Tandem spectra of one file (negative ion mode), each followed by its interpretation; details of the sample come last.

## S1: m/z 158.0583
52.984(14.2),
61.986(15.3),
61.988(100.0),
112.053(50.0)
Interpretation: Ion formula probably C3H13NO4P-. A better scan would help confirm this. Observed at 16.0 min. Collision energy 53.

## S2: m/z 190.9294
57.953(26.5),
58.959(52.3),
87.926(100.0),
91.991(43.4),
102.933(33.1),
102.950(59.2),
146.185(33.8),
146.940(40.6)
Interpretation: Likely inorganic or metal-containing ion. (p = 0.80). Observed at 15.7 min. Collision energy 53.

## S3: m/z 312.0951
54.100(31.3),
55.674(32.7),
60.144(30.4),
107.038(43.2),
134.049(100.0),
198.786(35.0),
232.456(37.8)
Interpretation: Ion formula probably C11H14N5O6-. Much of the strong signal is not assigned to this ion. Observed at 15.6 min. Collision energy 53.

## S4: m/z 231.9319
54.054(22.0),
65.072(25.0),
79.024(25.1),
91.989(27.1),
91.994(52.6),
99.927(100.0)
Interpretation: Likely inorganic or metal-containing ion. A better scan would help confirm this. (p = 0.78). Observed at 16.0 min. Collision energy 53.

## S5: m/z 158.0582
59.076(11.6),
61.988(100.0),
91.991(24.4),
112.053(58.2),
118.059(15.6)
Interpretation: Ion formula probably C3H13NO4P-. Observed at 15.6 min. Collision energy 53.

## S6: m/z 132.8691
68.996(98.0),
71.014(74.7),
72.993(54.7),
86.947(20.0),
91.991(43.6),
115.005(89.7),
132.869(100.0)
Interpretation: Not annotated. The spectrum may be mixed. Observed at 16.0 min. Collision energy 53.

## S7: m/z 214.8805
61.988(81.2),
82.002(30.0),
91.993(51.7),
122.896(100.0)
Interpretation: Likely inorganic or metal-containing ion. A better scan would help confirm this. (p = 0.75). Observed at 15.9 min. Collision energy 53.

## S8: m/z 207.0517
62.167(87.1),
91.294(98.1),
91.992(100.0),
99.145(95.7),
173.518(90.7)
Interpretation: Ion formula probably C7H11O7-. A better scan would help confirm this. Much of the strong signal is not assigned to this ion. Observed at 15.7 min. Collision energy 53.

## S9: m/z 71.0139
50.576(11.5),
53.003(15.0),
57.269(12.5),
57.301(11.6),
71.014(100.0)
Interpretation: Ion formula C3H3O2-; adduct and structure open. A better scan would help confirm this. Observed at 15.5 min. Collision energy 53.

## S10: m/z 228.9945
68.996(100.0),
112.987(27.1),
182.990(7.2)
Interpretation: Ion formula probably C4H3F6O4-. (p = 0.84). Observed at 16.1 min. Collision energy 53.
Peak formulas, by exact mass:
- m/z 182.990 C3HF6O2- (CH2O2 lost)
- m/z 68.996 CF3-

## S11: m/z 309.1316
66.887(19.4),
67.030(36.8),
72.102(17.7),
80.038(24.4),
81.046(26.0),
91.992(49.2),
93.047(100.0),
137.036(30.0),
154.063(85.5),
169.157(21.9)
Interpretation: Ion formula probably C12H17N6O4-. (p = 0.84). Observed at 16.1 min. Collision energy 53.
Peak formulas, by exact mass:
- m/z 154.063 C8H10O3-•
- m/z 137.036 C6H5N2O2-
- m/z 93.047 C5H5N2-
- m/z 81.046 C4H5N2-
- m/z 80.038 C4H4N2-•
- m/z 67.030 C3H3N2-

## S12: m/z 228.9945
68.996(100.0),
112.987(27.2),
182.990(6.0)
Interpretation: Ion formula probably C4H3F6O4-. (p = 0.84). Observed at 15.7 min. Collision energy 53.
Peak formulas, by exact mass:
- m/z 182.990 C3HF6O2- (CH2O2 lost)
- m/z 68.996 CF3-

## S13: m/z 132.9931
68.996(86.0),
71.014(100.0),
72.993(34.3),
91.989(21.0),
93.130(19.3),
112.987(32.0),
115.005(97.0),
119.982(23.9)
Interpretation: Precursor loses HF to 112.987. Low-mass fragments fit 71.014 C3H3O2-. The spectrum may be mixed. Observed at 16.0 min. Collision energy 53.

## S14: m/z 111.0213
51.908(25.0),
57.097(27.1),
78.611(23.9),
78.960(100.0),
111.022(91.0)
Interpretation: Likely inorganic or metal-containing ion. A better scan would help confirm this. (p = 0.78). Observed at 15.6 min. Collision energy 53.

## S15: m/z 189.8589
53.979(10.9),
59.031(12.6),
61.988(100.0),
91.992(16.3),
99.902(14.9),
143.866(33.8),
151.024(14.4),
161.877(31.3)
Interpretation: Likely inorganic or metal-containing ion. A better scan would help confirm this. (p = 0.78). Observed at 15.7 min. Collision energy 53.

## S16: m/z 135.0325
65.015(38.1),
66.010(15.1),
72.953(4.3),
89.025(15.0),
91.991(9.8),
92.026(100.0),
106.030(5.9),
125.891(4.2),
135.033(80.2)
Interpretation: Precursor loses HNCO to 92.026. Low-mass fragments fit 106.030 C6H4NO-. Observed at 16.0 min. Collision energy 53.

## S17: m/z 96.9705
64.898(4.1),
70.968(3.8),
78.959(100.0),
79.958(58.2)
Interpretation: Likely inorganic or metal-containing ion. (p = 0.65) The spectrum may be mixed. Observed at 15.8 min. Collision energy 53.

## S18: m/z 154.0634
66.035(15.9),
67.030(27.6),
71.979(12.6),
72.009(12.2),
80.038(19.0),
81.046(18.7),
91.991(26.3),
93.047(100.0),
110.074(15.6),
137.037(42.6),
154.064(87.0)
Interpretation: Precursor loses NH3 to 137.037, CO2 to 110.074. Low-mass fragments fit 81.046 C4H5N2-, 72.009 C2H2NO2-, 67.030 C3H3N2-, 66.035 C4H4N-. Observed at 16.0 min. Collision energy 53.

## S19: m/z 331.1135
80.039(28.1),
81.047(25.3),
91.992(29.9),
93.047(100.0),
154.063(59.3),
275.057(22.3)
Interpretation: Ion formula probably C12H16N6NaO4-. This ion alone may not settle the call. (p = 0.82). Observed at 16.1 min. Collision energy 53.
Peak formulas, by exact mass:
- m/z 93.047 C5H5N2-
- m/z 81.047 C4H5N2-
- m/z 80.039 C4H4N2-•

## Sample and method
Organism or sample type: Mus musculus
MS platform: Thermo Q Exactive Orbitrap
Treatment: intracerebroventricular leptin
Time: 4 h after injection
Material: duodenum intestinal content
Dose: 3 µg per mouse
Sample metadata: chromatography: HILIC; Merck SeQuant ZIC-HILIC (150 x 2.1 mm, 5 µm); treatment group: Leptin
Dataset: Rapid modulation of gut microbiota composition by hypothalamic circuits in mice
